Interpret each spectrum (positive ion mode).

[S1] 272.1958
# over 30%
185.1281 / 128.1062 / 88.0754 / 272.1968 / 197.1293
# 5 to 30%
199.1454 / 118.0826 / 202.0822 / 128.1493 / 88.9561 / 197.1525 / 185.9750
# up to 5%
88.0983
Best ion formula, uncertain: C13H26N3O3+. A better scan would help confirm this. Elutes at 1021 s.
Fragment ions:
  88.0754 = C4H10NO+
  128.1062 = C7H14NO+
  185.1281 = C9H17N2O2+ (C4H9NO lost)
  197.1525 = C12H21O2+ (CH5N3O lost)
  272.1968 = precursor

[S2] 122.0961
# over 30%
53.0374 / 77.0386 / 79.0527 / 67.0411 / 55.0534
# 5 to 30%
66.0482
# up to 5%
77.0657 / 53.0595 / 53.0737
Composition C8H12N+; not identified further. Likely class: Pyridines and derivatives. A better scan would help confirm this. Elutes at 1022 s.
Fragment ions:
  55.0534 = C4H7+ (C4H5N lost)
  77.0386 = C6H5+ (C2H7N lost)

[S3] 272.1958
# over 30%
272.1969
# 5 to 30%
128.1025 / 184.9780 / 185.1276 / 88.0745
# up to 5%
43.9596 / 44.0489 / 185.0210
Best ion formula, uncertain: C13H26N3O3+. A better scan would help confirm this. Elutes at 1025 s.

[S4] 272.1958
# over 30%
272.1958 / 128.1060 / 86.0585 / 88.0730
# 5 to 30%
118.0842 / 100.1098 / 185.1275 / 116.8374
Best ion formula, uncertain: C13H26N3O3+. A better scan would help confirm this. Elutes at 1025 s.

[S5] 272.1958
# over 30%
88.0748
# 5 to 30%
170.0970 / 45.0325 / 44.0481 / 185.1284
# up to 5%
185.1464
Best ion formula, uncertain: C13H26N3O3+. A better scan would help confirm this. Elutes at 1025 s.
Fragment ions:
  45.0325 = C2H5O+
  88.0748 = C4H10NO+
  185.1284 = C9H17N2O2+ (C4H9NO lost)

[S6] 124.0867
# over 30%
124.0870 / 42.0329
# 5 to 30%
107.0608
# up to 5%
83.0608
C6H10N3+; most likely C6H9N3 as [M+H]+. No structure assigned. A better scan would help confirm this. Elutes at 1026 s.
Fragment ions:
  42.0329 = C2H4N+ (C4H6N2 lost)
  83.0608 = C4H7N2+ (C2H3N lost)
  107.0608 = C6H7N2+ (NH3 lost)
  124.0870 = precursor
Possible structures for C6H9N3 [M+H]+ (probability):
  benzene-1,3,5-triamine, Nc1cc(N)cc(N)c1 33%
  benzene-1,2,4-triamine, Nc1ccc(N)c(N)c1 16%
  benzene-1,2,3-triamine, Nc1cccc(N)c1N 3%
  not listed 48%

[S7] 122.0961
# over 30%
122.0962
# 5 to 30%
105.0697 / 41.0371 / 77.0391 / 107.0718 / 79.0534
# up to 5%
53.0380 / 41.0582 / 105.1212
Tentatively 2,6-Xylidine, Cc1cccc(C)c1N (C8H11N, [M+H]+). Elutes at 1027 s.
Fragment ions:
  53.0380 = C4H5+ (C4H7N lost)
  77.0391 = C6H5+ (C2H7N lost)
  79.0534 = C6H7+ (C2H5N lost)
  105.0697 = C8H9+ (NH3 lost)
  107.0718 = C7H9N+•
  122.0962 = precursor
Possible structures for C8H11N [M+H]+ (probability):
  2,6-Xylidine, Cc1cccc(C)c1N 64%
  2,5-Xylidine, Cc1ccc(C)c(N)c1 7%
  2,4-Dimethylaniline, Cc1ccc(N)c(C)c1 4%
  3,4-Dimethylaniline, Cc1ccc(N)cc1C 3%
  2,3-Xylidine, Cc1cccc(N)c1C 3%
  not listed 19%

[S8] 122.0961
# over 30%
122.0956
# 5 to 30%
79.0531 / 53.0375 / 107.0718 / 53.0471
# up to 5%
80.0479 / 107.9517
Composition C8H12N+; not identified further. A better scan would help confirm this. Elutes at 1032 s.
Fragment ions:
  53.0375 = C4H5+ (C4H7N lost)
  79.0531 = C6H7+ (C2H5N lost)
  107.0718 = C7H9N+•
  122.0956 = precursor

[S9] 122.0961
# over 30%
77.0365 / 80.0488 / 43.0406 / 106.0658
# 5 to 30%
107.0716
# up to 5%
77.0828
C8H12N+; most likely C8H11N as [M+H]+. No structure assigned. Elutes at 1032 s.
Fragment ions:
  80.0488 = C5H6N+ (C3H6 lost)
  106.0658 = C7H8N+ (CH4 lost)
Possible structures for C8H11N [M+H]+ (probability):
  2,5-Xylidine, Cc1ccc(C)c(N)c1 41%
  3,5-Xylidine, Cc1cc(C)cc(N)c1 9%
  N,N-Dimethylaniline, CN(C)c1ccccc1 8%
  3,4-Dimethylaniline, Cc1ccc(N)cc1C 7%
  not listed 35%

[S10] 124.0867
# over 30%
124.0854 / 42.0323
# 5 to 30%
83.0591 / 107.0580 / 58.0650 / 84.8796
Composition C6H10N3+; not identified further. A better scan would help confirm this. Elutes at 1033 s.

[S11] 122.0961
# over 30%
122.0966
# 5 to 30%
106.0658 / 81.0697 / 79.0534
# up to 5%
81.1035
Composition C8H12N+; not identified further. Elutes at 1033 s.
Fragment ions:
  79.0534 = C6H7+ (C2H5N lost)
  81.0697 = C6H9+ (C2H3N lost)
  122.0966 = precursor

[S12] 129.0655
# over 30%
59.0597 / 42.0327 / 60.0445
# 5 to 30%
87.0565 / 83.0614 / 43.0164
Composition C5H9N2O2+; not identified further. A better scan would help confirm this. Elutes at 1034 s.
Fragment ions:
  42.0327 = C2H4N+ (C3H5NO2 lost)
  59.0597 = C2H7N2+ (C3H2O2 lost)
  60.0445 = C2H6NO+ (C3H3NO lost)

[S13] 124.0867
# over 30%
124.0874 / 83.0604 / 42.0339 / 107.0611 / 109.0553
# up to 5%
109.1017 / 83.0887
Composition C6H10N3+; not identified further. A better scan would help confirm this. Elutes at 1035 s.
Fragment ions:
  42.0339 = C2H4N+ (C4H6N2 lost)
  83.0604 = C4H7N2+ (C2H3N lost)
  124.0874 = precursor

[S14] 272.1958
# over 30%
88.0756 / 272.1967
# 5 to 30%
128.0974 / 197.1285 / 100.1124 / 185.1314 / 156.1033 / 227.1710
Best ion formula, uncertain: C13H26N3O3+. A better scan would help confirm this. Elutes at 1035 s.
Fragment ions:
  88.0756 = C4H10NO+
  100.1124 = C6H14N+
  197.1285 = C10H17N2O2+ (C3H9NO lost)
  272.1967 = precursor

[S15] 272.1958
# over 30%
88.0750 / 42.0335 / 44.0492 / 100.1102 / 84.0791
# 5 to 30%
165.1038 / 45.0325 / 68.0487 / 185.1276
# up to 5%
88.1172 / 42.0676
Best ion formula, uncertain: C13H26N3O3+. A better scan would help confirm this. Elutes at 1035 s.
Fragment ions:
  42.0335 = C2H4N+
  44.0492 = C2H6N+
  45.0325 = C2H5O+
  68.0487 = C4H6N+
  88.0750 = C4H10NO+
  185.1276 = C9H17N2O2+ (C4H9NO lost)

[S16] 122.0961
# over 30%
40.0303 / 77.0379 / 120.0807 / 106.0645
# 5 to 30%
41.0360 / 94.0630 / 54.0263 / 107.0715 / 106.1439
C8H12N+; most likely C8H11N as [M+H]+. No structure assigned. A better scan would help confirm this. Elutes at 1036 s.
Fragment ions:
  77.0379 = C6H5+ (C2H7N lost)
  106.0645 = C7H8N+ (CH4 lost)
Possible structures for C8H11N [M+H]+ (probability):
  2,4,6-Trimethylpyridine, Cc1cc(C)nc(C)c1 23%
  2,3,6-trimethylpyridine, Cc1ccc(C)c(C)n1 5%
  2,3,5-Trimethylpyridine, Cc1cnc(C)c(C)c1 3%
  not listed 69%

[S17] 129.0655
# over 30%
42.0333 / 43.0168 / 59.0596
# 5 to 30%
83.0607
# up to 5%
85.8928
Best ion formula, uncertain: C5H9N2O2+. Elutes at 1037 s.
Fragment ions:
  42.0333 = C2H4N+ (C3H5NO2 lost)
  43.0168 = C2H3O+ (C3H6N2O lost)
  59.0596 = C2H7N2+ (C3H2O2 lost)
  83.0607 = C4H7N2+ (CH2O2 lost)
Possible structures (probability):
  CC(=O)NCC(N)C(=O)O as [M+H-H2O]+ 9%
  N-(2-oxoazetidin-3-yl)acetamide, CC(=O)NC1CNC1=O as [M+H]+ 4%
  not listed 87%

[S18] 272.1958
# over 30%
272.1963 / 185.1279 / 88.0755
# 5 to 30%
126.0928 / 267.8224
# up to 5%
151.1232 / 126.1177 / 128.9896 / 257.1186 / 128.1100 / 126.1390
Best ion formula, uncertain: C13H26N3O3+. A better scan would help confirm this. Elutes at 1038 s.
Fragment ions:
  88.0755 = C4H10NO+
  151.1232 = C9H15N2+
  185.1279 = C9H17N2O2+ (C4H9NO lost)
  272.1963 = precursor

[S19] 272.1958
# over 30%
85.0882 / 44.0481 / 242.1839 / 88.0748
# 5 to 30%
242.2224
Best ion formula, uncertain: C13H26N3O3+. A better scan would help confirm this. Elutes at 1038 s.

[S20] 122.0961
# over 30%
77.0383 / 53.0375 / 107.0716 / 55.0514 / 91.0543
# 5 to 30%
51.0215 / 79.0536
Composition C8H12N+; not identified further. A better scan would help confirm this. Elutes at 1039 s.
Fragment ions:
  53.0375 = C4H5+ (C4H7N lost)
  77.0383 = C6H5+ (C2H7N lost)
  79.0536 = C6H7+ (C2H5N lost)
  91.0543 = C7H7+ (CH5N lost)

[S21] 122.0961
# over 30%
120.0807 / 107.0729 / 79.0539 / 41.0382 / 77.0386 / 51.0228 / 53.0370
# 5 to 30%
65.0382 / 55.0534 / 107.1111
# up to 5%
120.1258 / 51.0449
C8H12N+; most likely C8H11N as [M+H]+. No structure assigned. Elutes at 1043 s.
Fragment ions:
  41.0382 = C3H5+ (C5H7N lost)
  51.0228 = C4H3+ (C4H9N lost)
  55.0534 = C4H7+ (C4H5N lost)
  65.0382 = C5H5+ (C3H7N lost)
  77.0386 = C6H5+ (C2H7N lost)
  79.0539 = C6H7+ (C2H5N lost)
  107.0729 = C7H9N+•
Possible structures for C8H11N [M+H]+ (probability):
  2,4,6-Trimethylpyridine, Cc1cc(C)nc(C)c1 28%
  2,3,6-trimethylpyridine, Cc1ccc(C)c(C)n1 6%
  2,3,5-Trimethylpyridine, Cc1cnc(C)c(C)c1 4%
  not listed 62%

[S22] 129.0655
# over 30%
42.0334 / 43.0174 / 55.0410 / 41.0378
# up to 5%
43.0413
Best ion formula, uncertain: C5H9N2O2+. Elutes at 1043 s.
Fragment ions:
  41.0378 = C3H5+ (C2H4N2O2 lost)
  42.0334 = C2H4N+ (C3H5NO2 lost)
  43.0174 = C2H3O+ (C3H6N2O lost)
Possible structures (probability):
  CC(=O)NCC(N)C(=O)O as [M+H-H2O]+ 9%
  N-(2-oxoazetidin-3-yl)acetamide, CC(=O)NC1CNC1=O as [M+H]+ 4%
  not listed 87%

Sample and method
Source: Aspergillus section Flavi
Mass spectrometer: Agilent Quadrupole Time-of-Flight LC/MS
Study design: Twenty-eight Aspergillus section Flavi species, one representative strain each, were grown on CYA agar and extracted to compare their secondary metabolite profiles. LC-MS/MS with molecular networking and in-house dereplication was used to map chemodiversity against taxonomy.
Run details: material: agar culture plugs; extract: isopropanol:ethyl acetate (1:3) with 1% formic acid; medium: Czapek yeast agar (CYA); time: 7 days
Project: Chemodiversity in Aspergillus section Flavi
